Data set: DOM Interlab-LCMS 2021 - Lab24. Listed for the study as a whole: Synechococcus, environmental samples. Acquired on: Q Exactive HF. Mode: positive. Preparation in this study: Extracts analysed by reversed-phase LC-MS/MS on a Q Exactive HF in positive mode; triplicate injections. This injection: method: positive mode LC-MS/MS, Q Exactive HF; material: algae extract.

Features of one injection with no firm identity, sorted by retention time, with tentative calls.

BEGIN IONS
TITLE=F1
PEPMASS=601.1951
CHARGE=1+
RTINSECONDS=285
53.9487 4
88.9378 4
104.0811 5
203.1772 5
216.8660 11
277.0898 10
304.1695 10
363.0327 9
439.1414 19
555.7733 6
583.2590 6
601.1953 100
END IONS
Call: C21H38NaO18+; most likely C21H38O18 as [M+Na]+. No structure assigned.

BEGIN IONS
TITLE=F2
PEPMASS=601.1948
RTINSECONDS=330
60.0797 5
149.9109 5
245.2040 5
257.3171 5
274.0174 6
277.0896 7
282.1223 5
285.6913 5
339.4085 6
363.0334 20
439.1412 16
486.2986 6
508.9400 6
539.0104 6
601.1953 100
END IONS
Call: C21H38NaO18+; most likely C21H38O18 as [M+Na]+. No structure assigned.

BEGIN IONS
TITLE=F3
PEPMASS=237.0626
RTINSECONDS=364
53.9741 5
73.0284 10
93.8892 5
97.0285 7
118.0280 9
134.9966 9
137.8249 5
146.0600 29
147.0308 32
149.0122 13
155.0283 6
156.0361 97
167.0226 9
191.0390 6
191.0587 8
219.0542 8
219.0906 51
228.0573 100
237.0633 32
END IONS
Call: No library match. No confident formula. Small ions: 97.0285 C5H5O2+, 73.0284 C3H5O2+.
